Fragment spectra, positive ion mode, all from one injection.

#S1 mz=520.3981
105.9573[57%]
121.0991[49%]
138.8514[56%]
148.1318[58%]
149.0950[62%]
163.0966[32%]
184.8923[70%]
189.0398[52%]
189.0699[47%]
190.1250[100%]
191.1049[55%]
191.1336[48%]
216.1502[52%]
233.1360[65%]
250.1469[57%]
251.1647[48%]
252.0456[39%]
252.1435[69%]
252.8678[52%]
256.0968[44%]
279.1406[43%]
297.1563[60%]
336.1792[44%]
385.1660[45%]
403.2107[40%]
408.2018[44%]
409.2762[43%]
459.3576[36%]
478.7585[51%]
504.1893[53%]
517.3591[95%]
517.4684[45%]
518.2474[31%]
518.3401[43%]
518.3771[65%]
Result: Tentative composition C31H54NO5+. Some main peaks are unassigned, so the spectrum may be mixed. Retention time: 8.6 min.

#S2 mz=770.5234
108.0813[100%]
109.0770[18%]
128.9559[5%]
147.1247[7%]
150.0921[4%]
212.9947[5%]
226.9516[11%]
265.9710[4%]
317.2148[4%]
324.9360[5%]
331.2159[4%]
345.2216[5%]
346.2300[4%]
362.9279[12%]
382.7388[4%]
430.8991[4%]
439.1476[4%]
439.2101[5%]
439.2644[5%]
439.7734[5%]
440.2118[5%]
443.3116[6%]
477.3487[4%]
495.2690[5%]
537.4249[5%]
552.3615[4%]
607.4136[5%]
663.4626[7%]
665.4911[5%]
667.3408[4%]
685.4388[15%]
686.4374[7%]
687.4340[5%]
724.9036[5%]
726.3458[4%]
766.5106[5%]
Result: Small ions: 147.1247 C5H15N4O+, 109.0770 C6H9N2+. Retention time: 8.7 min.

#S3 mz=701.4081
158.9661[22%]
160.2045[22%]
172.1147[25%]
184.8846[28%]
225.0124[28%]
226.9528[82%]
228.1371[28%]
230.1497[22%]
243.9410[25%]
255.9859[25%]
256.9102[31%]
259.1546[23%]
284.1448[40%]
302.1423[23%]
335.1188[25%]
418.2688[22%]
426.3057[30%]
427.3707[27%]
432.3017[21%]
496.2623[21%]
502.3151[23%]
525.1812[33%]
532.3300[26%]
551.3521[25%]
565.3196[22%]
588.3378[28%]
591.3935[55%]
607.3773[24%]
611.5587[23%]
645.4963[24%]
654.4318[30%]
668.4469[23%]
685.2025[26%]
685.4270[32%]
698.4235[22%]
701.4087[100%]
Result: Tentative composition C42H63KO4P+. Another ion of the same compound would help confirm this. Retention time: 8.8 min.

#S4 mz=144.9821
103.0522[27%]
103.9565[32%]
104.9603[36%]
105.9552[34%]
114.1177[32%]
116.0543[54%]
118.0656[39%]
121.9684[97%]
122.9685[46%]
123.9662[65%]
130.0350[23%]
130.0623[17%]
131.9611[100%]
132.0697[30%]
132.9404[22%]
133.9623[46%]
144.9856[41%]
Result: Reads as inorganic or metal-containing ion. A better scan would help confirm this. Estimated probability 0.77. Retention time: 8.8 min.

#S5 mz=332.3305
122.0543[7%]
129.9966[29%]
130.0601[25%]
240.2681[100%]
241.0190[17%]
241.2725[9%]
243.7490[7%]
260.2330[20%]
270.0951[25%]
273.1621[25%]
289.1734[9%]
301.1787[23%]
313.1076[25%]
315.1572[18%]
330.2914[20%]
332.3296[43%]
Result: Likely Benzyl-dimethyl-tetradecylammonium, CCCCCCCCCCCCCC[N+](C)(C)Cc1ccccc1 or a close isomer (C23H42N, [M]+). Some main peaks are unassigned, so the spectrum may be mixed. Retention time: 8.9 min.

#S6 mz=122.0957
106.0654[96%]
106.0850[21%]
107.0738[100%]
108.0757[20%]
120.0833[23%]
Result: Tentatively N,N-Dimethylaniline, CN(C)c1ccccc1 (C8H11N, [M+H]+). Estimated probability 0.59. Retention time: 9.0 min.
Chance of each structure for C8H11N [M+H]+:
  0.59 N,N-Dimethylaniline, CN(C)c1ccccc1
  0.05 2,4,6-Trimethylpyridine, Cc1cc(C)nc(C)c1
  0.36 something else

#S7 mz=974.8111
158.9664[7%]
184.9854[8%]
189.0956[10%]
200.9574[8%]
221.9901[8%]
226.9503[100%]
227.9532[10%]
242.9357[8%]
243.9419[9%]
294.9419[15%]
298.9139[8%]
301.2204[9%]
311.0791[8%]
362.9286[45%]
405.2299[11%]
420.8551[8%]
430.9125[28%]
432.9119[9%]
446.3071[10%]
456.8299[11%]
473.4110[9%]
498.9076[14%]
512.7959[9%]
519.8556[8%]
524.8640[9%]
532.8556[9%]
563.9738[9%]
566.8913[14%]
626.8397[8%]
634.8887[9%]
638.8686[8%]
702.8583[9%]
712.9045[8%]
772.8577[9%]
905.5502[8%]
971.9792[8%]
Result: Tentative composition C63H108NO6+. A better scan would help confirm this. Some main peaks are unassigned, so the spectrum may be mixed. Retention time: 9.1 min.

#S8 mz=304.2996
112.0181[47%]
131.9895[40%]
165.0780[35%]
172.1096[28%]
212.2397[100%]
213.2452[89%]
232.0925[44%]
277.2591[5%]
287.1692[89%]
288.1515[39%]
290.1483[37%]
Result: Tentative composition C21H38N+. Retention time: 9.1 min.

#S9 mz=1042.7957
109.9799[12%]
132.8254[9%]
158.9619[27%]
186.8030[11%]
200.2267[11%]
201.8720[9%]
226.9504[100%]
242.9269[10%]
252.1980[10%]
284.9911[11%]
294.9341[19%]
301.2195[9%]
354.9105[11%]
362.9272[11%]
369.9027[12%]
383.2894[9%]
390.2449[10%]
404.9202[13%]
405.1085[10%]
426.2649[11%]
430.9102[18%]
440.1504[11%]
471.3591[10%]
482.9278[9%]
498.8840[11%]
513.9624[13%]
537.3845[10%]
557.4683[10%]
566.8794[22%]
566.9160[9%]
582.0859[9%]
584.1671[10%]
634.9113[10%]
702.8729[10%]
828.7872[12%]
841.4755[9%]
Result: Tentative composition C64H109NNaO8+. Another ion of the same compound would help confirm this. Some main peaks are unassigned, so the spectrum may be mixed. Retention time: 9.1 min.

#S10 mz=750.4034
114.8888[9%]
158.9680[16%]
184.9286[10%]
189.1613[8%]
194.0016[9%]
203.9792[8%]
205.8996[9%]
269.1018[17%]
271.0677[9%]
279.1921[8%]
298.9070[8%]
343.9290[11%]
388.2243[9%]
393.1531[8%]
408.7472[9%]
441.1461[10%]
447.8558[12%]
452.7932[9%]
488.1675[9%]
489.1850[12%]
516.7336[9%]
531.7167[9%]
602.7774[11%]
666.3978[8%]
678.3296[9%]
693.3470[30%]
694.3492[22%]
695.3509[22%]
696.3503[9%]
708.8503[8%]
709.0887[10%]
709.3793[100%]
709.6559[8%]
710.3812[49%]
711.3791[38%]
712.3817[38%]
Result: Mass differences fit C4H8 to 694.3492. Tentative formulas, best first: C32H65NO16P+, score 0.09. Retention time: 9.3 min.

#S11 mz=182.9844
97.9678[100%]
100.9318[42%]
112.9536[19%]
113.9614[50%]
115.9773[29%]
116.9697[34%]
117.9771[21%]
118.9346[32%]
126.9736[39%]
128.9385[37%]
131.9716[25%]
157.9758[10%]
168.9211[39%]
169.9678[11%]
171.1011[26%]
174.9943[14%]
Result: Reads as inorganic or metal-containing ion. A better scan would help confirm this. Estimated probability 0.60. Retention time: 9.6 min.

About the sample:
MS platform: maXis
Material: natural product library compound MLS001139239
Run type: standard
Method: Bruker maXis qTOF, positive ESI, C18 reversed phase LC-MS/MS
Dataset: NIH Natural Products Library
